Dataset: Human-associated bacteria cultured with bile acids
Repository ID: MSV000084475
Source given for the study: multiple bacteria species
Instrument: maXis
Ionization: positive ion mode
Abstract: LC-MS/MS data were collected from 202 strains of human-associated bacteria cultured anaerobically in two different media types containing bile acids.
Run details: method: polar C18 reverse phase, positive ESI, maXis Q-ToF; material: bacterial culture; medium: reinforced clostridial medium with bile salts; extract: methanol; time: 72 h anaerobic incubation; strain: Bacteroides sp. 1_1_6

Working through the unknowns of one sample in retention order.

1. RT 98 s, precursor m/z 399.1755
{"peaks": {"84.081": [23.4, "C5H10N+"],"86.095": [32.7, "C5H12N+"],"91.054": [31.5, "C7H7+"],"110.071": 26.1,"120.081": [34.3, "C8H10N+"],"156.066": [27.7, "C7H10NO3+"],"198.095": 49.0,"199.086": [22.6, "C12H11N2O+"],"230.114": [19.3, "C12H17NNaO2+"],"237.124": 21.6,"238.088": 19.5,"264.128": 34.8,"279.128": 28.9,"297.119": 31.2,"302.122": 21.3,"315.134": 100.0,"363.147": 17.8,"399.177": [24.9, "C16H28N2NaO8+ (precursor)"]}}
What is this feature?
Ion formula probably C16H28N2NaO8+. Another ion of the same compound would help confirm this.

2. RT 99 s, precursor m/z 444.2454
{"peaks": {"86.062": 30.6,"107.050": [29.0, "C7H7O+"],"114.055": [32.5, "C5H8NO2+"],"116.069": 24.9,"136.075": [30.0, "C8H10NO+"],"150.092": [57.9, "C9H12NO+"],"184.110": 35.0,"185.094": [28.0, "C11H11N3+•"],"214.086": [33.4, "C13H12NO2+"],"215.137": 59.3,"216.133": [29.7, "C9H18N3O3+"],"260.087": [26.0, "C9H14N3O6+"],"280.117": [100.0, "C14H18NO5+"],"281.121": 29.0,"357.148": 78.3,"359.160": 50.8,"405.168": 43.0,"406.169": 40.3}}
Best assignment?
Ion C19H34N5O7+, likely [M+H]+ of C19H33N5O7; structure open. This scan alone may not settle the call.
Candidates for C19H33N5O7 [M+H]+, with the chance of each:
- 12% CC(C)C(NC(=O)C1CCCN1C(=O)C(NC(=O)C(N)CCC(N)=O)C(C)O)C(=O)O (in silico)
- 88% none of these

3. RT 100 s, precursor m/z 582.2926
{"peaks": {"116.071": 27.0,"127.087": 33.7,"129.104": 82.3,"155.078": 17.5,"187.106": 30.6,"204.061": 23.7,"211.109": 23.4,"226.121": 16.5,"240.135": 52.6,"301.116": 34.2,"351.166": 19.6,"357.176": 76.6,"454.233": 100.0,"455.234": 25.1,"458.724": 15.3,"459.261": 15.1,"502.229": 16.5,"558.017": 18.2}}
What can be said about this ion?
Fragments with one fitting formula: 116.071 C5H10NO2+.
